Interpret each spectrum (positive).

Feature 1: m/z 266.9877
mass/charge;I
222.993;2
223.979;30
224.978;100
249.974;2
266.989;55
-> Reads as inorganic or metal-containing ion. Observed at 79.3 min.

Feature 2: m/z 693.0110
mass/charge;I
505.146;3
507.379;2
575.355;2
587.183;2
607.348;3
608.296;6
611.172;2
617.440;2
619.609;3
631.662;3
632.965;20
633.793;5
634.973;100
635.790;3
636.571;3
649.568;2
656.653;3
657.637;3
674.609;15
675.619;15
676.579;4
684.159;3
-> Reads as inorganic or metal-containing ion. A better scan would help confirm this. Observed at 79.3 min.

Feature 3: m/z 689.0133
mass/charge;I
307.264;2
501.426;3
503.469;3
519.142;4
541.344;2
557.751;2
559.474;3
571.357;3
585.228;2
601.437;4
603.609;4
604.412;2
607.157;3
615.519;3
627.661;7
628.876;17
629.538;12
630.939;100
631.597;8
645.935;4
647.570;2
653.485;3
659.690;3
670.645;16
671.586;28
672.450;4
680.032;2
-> Reads as inorganic or metal-containing ion. A better scan would help confirm this. Observed at 79.4 min.

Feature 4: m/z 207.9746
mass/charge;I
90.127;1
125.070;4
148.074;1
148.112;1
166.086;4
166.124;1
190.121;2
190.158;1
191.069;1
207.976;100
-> Unassigned. Observed at 79.5 min.

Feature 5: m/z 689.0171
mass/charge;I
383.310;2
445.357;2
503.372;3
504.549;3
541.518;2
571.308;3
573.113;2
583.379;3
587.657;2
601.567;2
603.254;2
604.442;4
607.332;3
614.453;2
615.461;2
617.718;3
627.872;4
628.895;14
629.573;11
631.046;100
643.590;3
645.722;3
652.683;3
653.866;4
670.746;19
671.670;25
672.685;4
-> Reads as inorganic or metal-containing ion. A better scan would help confirm this. Observed at 80.5 min.

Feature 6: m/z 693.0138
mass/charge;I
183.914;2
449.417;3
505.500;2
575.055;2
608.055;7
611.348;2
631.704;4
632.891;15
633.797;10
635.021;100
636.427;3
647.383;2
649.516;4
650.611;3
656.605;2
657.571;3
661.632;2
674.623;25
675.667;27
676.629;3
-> Reads as inorganic or metal-containing ion. A better scan would help confirm this. Observed at 80.5 min.

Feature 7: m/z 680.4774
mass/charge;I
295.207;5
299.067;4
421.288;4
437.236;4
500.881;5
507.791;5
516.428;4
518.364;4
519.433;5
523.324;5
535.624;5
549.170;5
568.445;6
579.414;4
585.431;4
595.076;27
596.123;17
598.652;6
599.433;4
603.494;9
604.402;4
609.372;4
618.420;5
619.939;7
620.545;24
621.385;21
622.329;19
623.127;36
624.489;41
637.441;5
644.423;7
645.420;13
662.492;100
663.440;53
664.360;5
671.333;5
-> Ion formula probably C42H67NO4P+. This ion alone may not settle the call. Observed at 80.6 min.

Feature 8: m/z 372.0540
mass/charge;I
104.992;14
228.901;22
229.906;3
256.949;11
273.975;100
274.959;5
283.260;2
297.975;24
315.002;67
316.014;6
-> Reads as inorganic or metal-containing ion. Observed at 80.6 min.

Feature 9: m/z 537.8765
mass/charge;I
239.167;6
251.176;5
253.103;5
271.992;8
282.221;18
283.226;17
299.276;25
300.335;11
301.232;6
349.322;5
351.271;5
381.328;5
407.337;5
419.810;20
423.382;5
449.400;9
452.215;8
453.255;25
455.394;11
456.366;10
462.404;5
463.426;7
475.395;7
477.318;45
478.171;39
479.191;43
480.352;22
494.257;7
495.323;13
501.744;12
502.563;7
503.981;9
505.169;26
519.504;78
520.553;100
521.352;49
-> Reads as inorganic or metal-containing ion. A better scan would help confirm this. Observed at 80.6 min.

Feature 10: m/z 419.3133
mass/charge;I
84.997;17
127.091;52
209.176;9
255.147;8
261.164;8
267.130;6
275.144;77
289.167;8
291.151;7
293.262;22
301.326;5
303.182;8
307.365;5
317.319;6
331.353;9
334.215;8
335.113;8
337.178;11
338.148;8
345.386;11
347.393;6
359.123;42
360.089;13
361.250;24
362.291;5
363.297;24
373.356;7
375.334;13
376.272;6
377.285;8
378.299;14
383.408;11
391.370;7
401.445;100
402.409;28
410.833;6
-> Ion formula probably C26H43O4+. A better scan would help confirm this. Much of the strong signal is not assigned to this ion. Observed at 81.2 min.

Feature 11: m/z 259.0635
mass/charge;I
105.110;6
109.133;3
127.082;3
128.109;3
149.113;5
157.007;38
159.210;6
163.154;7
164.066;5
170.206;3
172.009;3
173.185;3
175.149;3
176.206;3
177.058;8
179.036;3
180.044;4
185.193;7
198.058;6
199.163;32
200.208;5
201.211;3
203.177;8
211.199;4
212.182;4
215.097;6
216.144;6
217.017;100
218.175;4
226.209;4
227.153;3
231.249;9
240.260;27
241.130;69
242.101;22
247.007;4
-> Losses from the precursor: C3H6 to 217.017. Observed at 81.3 min.

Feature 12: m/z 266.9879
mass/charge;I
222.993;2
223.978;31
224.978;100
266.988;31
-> Reads as inorganic or metal-containing ion. Observed at 81.3 min.

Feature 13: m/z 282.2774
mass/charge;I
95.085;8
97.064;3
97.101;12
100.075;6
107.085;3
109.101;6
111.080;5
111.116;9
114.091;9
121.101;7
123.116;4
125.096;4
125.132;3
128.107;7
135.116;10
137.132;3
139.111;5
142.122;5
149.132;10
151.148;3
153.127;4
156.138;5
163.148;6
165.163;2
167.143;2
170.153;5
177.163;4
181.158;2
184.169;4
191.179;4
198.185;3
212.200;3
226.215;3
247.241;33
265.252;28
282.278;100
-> Tentatively the lipid FA 18:1 amide (C18H35NO, [M+H]+). Observed at 81.4 min.
Annotated peaks: m/z 282.278 C18H36NO+ precursor; m/z 265.252 C18H33O+ (loss of NH3); m/z 247.241 C18H31+ (loss of H2O + NH3); m/z 226.215 C14H28NO+ (loss of C4H8); m/z 212.200 C13H26NO+ (loss of C5H10); m/z 198.185 C12H24NO+ (loss of C6H12); m/z 184.169 C11H22NO+ (loss of C7H14); m/z 181.158 C12H21O+; m/z 170.153 C10H20NO+; m/z 167.143 C11H19O+; m/z 165.163 C12H21+; m/z 156.138 C9H18NO+; m/z 153.127 C10H17O+; m/z 151.148 C11H19+; m/z 149.132 C11H17+; m/z 142.122 C8H16NO+; m/z 139.111 C9H15O+; m/z 137.132 C10H17+; m/z 135.116 C10H15+; m/z 128.107 C7H14NO+; m/z 125.132 C9H17+; m/z 125.096 C8H13O+; m/z 123.116 C9H15+; m/z 121.101 C9H13+; m/z 114.091 C6H12NO+; m/z 111.116 C8H15+; m/z 111.080 C7H11O+; m/z 109.101 C8H13+; m/z 107.085 C8H11+; m/z 100.075 C5H10NO+; m/z 97.101 C7H13+; m/z 97.064 C6H9O+; m/z 95.085 C7H11+

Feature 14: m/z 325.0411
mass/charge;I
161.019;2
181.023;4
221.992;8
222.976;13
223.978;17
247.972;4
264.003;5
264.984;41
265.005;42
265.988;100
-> Probably not a sample metabolite as such: calcium adduct ion, CaC16H15NO2S+. Observed at 81.4 min.

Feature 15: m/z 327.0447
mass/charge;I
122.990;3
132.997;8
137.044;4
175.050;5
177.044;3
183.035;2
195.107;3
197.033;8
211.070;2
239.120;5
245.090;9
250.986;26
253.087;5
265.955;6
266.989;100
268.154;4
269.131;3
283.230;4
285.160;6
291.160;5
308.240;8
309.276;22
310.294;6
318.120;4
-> Ion formula probably C13H15N2O4S2+. Observed at 81.9 min.
Structure candidates for C13H14N2O4S2 [M+H]+, most likely first: Gliotoxin, CN1C(=O)C23CC4=CC=CC(O)C4N2C(=O)C1(CO)SS3, p=36%; something else, p=64%
Annotated peaks: m/z 266.989 C10H7N2O3S2+ (loss of C3H8O); m/z 175.050 C9H7N2O2+

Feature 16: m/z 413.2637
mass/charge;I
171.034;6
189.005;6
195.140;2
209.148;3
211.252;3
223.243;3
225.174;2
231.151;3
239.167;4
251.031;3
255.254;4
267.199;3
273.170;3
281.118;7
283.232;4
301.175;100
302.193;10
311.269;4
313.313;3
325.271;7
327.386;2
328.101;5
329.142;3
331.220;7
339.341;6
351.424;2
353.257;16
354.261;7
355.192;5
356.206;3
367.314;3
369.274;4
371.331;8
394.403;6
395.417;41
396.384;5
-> Ion formula probably C24H38NaO4+. A better scan would help confirm this. Observed at 82.0 min.

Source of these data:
Organism or sample type: Homo sapiens
MS platform: LTQ Orbitrap Velos
Sample: method: lipidomics, positive mode; time: 0 hours; material: Calu-3 2B4 cells; treatment: MERS-CoV delta35 mutant infection
Data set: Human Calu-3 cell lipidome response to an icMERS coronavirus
